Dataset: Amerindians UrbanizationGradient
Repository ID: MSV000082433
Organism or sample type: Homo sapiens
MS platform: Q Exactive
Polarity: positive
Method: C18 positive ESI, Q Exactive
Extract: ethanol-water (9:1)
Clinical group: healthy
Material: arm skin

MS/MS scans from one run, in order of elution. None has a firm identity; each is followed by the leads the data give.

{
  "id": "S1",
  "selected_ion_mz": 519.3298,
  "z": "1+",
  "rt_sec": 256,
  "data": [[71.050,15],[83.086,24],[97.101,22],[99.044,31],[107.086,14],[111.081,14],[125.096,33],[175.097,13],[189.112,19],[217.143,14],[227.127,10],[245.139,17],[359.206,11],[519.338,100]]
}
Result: Small ions: 111.081 C7H11O+, 107.086 C8H11+, 97.101 C7H13+, 83.086 C6H11+, 71.050 C4H7O+. Formula candidates: C30H47O7+ 0.45. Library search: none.

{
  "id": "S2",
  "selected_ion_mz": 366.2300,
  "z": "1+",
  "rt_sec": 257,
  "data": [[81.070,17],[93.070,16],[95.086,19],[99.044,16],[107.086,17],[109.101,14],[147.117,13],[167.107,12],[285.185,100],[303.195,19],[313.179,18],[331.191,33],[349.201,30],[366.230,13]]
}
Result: Small ions: 147.117 C11H15+, 109.101 C8H13+, 107.086 C8H11+, 95.086 C7H11+, 93.070 C7H9+, 81.070 C6H9+. Formula: undetermined. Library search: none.

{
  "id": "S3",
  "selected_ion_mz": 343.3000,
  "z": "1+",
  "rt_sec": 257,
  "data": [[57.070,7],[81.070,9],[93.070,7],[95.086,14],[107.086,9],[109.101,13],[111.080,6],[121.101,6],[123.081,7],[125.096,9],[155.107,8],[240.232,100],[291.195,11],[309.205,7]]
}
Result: Small ions: 109.101 C8H13+, 107.086 C8H11+, 95.086 C7H11+, 93.070 C7H9+, 81.070 C6H9+, 57.070 C4H9+. Formula: undetermined. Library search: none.
